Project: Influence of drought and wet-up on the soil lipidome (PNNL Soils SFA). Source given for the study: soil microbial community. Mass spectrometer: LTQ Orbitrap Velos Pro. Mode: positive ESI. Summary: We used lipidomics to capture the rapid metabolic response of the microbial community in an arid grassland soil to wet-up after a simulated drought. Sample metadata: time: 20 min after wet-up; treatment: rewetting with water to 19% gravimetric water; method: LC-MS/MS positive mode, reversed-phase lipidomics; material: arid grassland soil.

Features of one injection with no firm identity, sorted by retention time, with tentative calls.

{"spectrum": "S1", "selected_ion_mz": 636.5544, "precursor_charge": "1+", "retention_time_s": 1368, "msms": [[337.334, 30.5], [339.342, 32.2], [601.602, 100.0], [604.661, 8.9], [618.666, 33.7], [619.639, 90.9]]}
Best ion formula, uncertain: C39H74NO5+. This scan alone may not settle the call. Much of the strong signal is not assigned to this ion.

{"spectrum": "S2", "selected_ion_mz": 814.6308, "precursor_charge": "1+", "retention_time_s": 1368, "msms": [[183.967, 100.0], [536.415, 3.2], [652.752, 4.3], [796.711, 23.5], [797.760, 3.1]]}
Best ion formula, uncertain: C46H89NO8P+. This scan alone may not settle the call. Much of the strong signal is not assigned to this ion.

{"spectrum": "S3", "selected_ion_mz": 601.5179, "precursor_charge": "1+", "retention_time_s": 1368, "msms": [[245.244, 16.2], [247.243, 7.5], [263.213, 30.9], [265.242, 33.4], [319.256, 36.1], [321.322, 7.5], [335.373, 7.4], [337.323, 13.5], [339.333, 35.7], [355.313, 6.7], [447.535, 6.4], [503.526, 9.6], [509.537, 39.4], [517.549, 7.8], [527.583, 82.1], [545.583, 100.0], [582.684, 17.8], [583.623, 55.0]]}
Best ion formula, uncertain: C39H69O4+. This scan alone may not settle the call. Much of the strong signal is not assigned to this ion.

{"spectrum": "S4", "selected_ion_mz": 734.6406, "precursor_charge": "1+", "retention_time_s": 1369, "msms": [[104.107, 15.0, "C5H14NO+"], [125.000, 0.7], [184.073, 19.6, "C5H15NO4P+"], [478.364, 0.7], [734.641, 100.0, "C42H89NO6P+ precursor"]]}
Tentatively the lipid PC O-34:0 (C42H88NO6P, [M+H]+). Confidence 0.57.

{"spectrum": "S5", "selected_ion_mz": 640.5853, "precursor_charge": "1+", "retention_time_s": 1370, "msms": [[245.226, 11.9, "C18H29+"], [262.252, 64.2, "C18H32N+"], [263.236, 16.1, "C18H31O+"], [280.263, 73.8, "C18H34NO+"], [296.330, 21.0, "C20H42N+"], [298.273, 42.0, "C18H36NO2+"], [316.283, 7.9, "C18H38NO3+"], [342.336, 12.8, "C21H44NO2+"], [356.387, 5.3, "C23H50NO+"], [482.491, 5.7, "C31H64NO2+"], [496.507, 12.0, "C32H66NO2+"], [510.524, 6.1, "C33H68NO2+"], [566.586, 6.2, "C37H76NO2+ loss of C2H2O3"], [580.602, 9.2], [586.554, 6.7, "C39H72NO2+ loss of 3 H2O"], [594.618, 6.6], [604.565, 36.5, "C39H74NO3+ loss of 2 H2O"], [622.576, 100.0, "C39H76NO4+ loss of H2O"]]}
Tentatively the lipid Cer 39:1;O4 (C39H77NO5, [M+H]+). Confidence 0.59.

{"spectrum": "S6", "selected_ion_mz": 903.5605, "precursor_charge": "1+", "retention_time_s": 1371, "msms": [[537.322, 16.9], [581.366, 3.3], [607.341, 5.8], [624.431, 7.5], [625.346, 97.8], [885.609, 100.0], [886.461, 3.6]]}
Best ion formula, uncertain: C55H75N4O7+. This scan alone may not settle the call.

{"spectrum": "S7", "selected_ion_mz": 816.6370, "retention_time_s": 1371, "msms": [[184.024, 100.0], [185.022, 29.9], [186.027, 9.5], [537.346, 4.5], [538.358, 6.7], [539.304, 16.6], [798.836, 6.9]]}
Best ion formula, uncertain: C46H89NO8P+. What was isolated is the M+2 isotope of that ion. Confidence 0.52.

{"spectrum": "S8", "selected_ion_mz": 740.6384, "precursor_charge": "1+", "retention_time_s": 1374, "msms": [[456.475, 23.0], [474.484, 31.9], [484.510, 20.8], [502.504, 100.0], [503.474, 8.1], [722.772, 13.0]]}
Composition C44H86NO7+; not identified further. This scan alone may not settle the call.

{"spectrum": "S9", "selected_ion_mz": 610.5735, "precursor_charge": "1+", "retention_time_s": 1374, "msms": [[258.242, 4.9, "C15H32NO2+"], [264.268, 13.2, "C18H34N+"], [265.252, 6.1, "C18H33O+"], [272.258, 6.1, "C16H34NO2+"], [282.278, 20.7, "C18H36NO+"], [300.289, 13.3, "C18H38NO2+"], [320.331, 7.3, "C22H42N+"], [334.346, 5.6, "C23H44N+"], [338.341, 11.0, "C22H44NO+"], [352.356, 7.3, "C23H46NO+"], [574.555, 9.5, "C38H72NO2+ loss of 2 H2O"], [592.565, 100.0, "C38H74NO3+ loss of H2O"], [610.575, 43.8, "C38H76NO4+ precursor"]]}
Best ion formula, uncertain: C38H76NO4+. Confidence 0.78.

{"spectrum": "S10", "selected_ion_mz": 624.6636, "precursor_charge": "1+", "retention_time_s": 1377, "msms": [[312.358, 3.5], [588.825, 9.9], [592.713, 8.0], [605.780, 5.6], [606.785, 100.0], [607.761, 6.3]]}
Likely inorganic or metal-containing ion. This scan alone may not settle the call. Confidence 0.78.

{"spectrum": "S11", "selected_ion_mz": 672.6122, "precursor_charge": "1+", "retention_time_s": 1378, "msms": [[95.085, 5.3, "C7H11+"], [97.101, 3.6], [109.101, 4.7, "C8H13+"], [252.268, 15.8, "C17H34N+"], [264.268, 44.5, "C18H34N+"], [265.252, 20.6, "C18H33O+"], [270.279, 3.4], [282.279, 100.0, "C18H36NO+"], [300.289, 39.5, "C18H38NO2+"], [318.300, 6.0, "C18H40NO3+"], [336.326, 4.5, "C22H42NO+"], [337.310, 4.6, "C22H41O2+"], [340.284, 6.0, "C20H38NO3+"], [396.346, 3.9], [600.571, 4.1, "C40H74NO2+ loss of H8O4"], [618.581, 22.2, "C40H76NO3+ loss of 3 H2O"], [636.592, 42.7, "C40H78NO4+ loss of 2 H2O"], [654.602, 51.6, "C40H80NO5+ loss of H2O"]]}
Tentatively the lipid Cer 40:0;O5 (C40H81NO6, [M+H]+). Confidence 0.68.

{"spectrum": "S12", "selected_ion_mz": 568.5665, "precursor_charge": "1+", "retention_time_s": 1388, "msms": [[95.085, 3.1], [256.263, 7.2, "C16H34NO+"], [266.284, 16.0, "C18H36N+"], [267.268, 32.7, "C18H35O+"], [268.271, 34.0], [269.274, 4.6], [282.279, 3.6], [283.282, 5.6], [284.294, 44.9, "C18H38NO+"], [294.315, 5.7, "C20H40N+"], [300.326, 23.1, "C19H42NO+"], [302.305, 6.1, "C18H40NO2+"], [311.313, 5.6], [312.325, 12.4, "C20H42NO+"], [532.544, 7.2, "C36H70NO+ loss of 2 H2O"], [550.554, 100.0, "C36H72NO2+ loss of H2O"]]}
Probably Cer 36:0;O2, C36H73NO3, as [M+H]+. Confidence 0.87.

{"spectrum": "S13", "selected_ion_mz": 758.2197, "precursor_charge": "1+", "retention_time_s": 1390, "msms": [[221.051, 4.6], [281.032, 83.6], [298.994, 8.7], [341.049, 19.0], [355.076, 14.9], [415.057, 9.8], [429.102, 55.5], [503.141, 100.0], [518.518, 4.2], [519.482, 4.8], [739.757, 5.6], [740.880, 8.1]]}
Likely siloxane background ion. This scan alone may not settle the call. Confidence 0.93.

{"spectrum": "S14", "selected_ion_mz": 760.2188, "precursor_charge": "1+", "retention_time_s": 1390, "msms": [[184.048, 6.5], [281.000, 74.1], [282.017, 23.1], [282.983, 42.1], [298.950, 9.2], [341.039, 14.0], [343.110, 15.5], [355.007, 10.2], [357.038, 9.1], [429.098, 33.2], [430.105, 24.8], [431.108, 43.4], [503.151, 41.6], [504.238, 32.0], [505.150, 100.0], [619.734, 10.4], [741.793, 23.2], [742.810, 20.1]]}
Likely siloxane background ion. This scan alone may not settle the call. Confidence 0.93.

{"spectrum": "S15", "selected_ion_mz": 698.6276, "precursor_charge": "1+", "retention_time_s": 1390, "msms": [[95.049, 3.3], [95.085, 3.3], [243.211, 3.1], [260.237, 4.0, "C18H30N+"], [261.221, 9.8, "C18H29O+"], [266.247, 3.9], [278.247, 27.4, "C18H32NO+"], [279.231, 6.8, "C18H31O2+"], [282.279, 5.1, "C18H36NO+"], [296.258, 22.3, "C18H34NO2+"], [314.268, 11.2, "C18H36NO3+"], [332.279, 3.5], [384.383, 8.5, "C24H50NO2+"], [644.596, 6.9, "C42H78NO3+ loss of 3 H2O"], [662.607, 42.3, "C42H80NO4+ loss of 2 H2O"], [680.617, 100.0, "C42H82NO5+ loss of H2O"], [698.623, 6.1, "C42H84NO6+ precursor"]]}
C42H84NO6+; most likely C42H83NO6 as [M+H]+. No structure assigned. Confidence 0.99.

{"spectrum": "S16", "selected_ion_mz": 684.6112, "precursor_charge": "1+", "retention_time_s": 1392, "msms": [[95.085, 17.4, "C7H11+"], [109.101, 12.6, "C8H13+"], [121.101, 10.0, "C9H13+"], [123.117, 9.8, "C9H15+"], [133.101, 10.3, "C10H13+"], [245.226, 17.9, "C18H29+"], [250.252, 9.1, "C17H32N+"], [262.252, 88.5, "C18H32N+"], [263.236, 25.1, "C18H31O+"], [280.263, 100.0, "C18H34NO+"], [282.279, 17.1, "C18H36NO+"], [298.273, 53.3, "C18H36NO2+"], [300.289, 13.2, "C18H38NO2+"], [316.284, 14.6, "C18H38NO3+"], [338.268, 9.9, "C20H36NO3+"], [630.577, 27.4], [648.581, 41.5], [666.600, 91.0, "C41H80NO5+ loss of H2O"]]}
Tentatively the lipid Cer 41:1;O5 (C41H81NO6, [M+H]+). Confidence 0.86.

{"spectrum": "S17", "selected_ion_mz": 754.6533, "precursor_charge": "1+", "retention_time_s": 1395, "msms": [[236.144, 3.6], [456.470, 22.3, "C33H60+•"], [470.495, 7.5], [474.488, 25.4], [484.489, 7.6], [488.490, 12.8], [498.538, 18.9], [502.532, 26.8, "C35H68N+"], [516.499, 100.0, "C31H66NO4+"], [517.522, 8.3], [530.518, 4.7], [736.806, 5.4]]}
C45H88NO7+; most likely C45H87NO7 as [M+H]+. No structure assigned. Likely class: Glycerolipids. This scan alone may not settle the call. Confidence 0.93.

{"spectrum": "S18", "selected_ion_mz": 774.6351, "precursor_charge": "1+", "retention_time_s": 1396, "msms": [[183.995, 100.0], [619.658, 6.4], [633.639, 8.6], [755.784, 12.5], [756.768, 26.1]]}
Best ion formula, uncertain: C44H89NO7P+. This scan alone may not settle the call.

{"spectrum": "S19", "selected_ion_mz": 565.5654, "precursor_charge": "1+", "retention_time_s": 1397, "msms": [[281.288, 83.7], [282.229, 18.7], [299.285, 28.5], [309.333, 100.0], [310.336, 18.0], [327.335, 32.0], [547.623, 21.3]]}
Composition C36H73N2O2+; not identified further. This scan alone may not settle the call. Much of the strong signal is not assigned to this ion.

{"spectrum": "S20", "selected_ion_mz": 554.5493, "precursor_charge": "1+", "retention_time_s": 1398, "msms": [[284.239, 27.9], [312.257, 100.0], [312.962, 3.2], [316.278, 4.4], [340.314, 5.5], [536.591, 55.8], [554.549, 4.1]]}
Composition C35H72NO3+; not identified further. This scan alone may not settle the call. Much of the strong signal is not assigned to this ion.

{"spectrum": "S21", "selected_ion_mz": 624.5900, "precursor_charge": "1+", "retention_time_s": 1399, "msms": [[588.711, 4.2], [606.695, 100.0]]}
Best ion formula, uncertain: C39H78NO4+. Much of the strong signal is not assigned to this ion.

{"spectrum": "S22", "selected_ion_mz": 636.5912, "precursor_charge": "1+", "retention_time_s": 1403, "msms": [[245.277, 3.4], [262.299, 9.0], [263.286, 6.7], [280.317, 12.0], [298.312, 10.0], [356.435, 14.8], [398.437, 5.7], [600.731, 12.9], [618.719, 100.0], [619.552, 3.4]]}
Composition C40H78NO4+; not identified further. This scan alone may not settle the call. Much of the strong signal is not assigned to this ion.

{"spectrum": "S23", "selected_ion_mz": 762.6355, "precursor_charge": "1+", "retention_time_s": 1403, "msms": [[184.001, 100.0, "C3H7NO6P+"], [607.635, 3.4], [743.794, 13.6], [744.780, 23.2]]}
Best ion formula, uncertain: C43H89NO7P+. This scan alone may not settle the call. Confidence 0.70.

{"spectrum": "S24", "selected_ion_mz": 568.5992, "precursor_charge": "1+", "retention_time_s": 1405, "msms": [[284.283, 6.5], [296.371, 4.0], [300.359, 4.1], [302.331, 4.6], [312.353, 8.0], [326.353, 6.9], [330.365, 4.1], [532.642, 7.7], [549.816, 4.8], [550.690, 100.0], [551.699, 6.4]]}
Likely inorganic or metal-containing ion. This scan alone may not settle the call. Confidence 0.75.

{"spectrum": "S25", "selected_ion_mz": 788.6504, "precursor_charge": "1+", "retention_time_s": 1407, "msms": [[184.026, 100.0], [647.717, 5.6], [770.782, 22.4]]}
Best ion formula, uncertain: C45H91NO7P+. This scan alone may not settle the call.
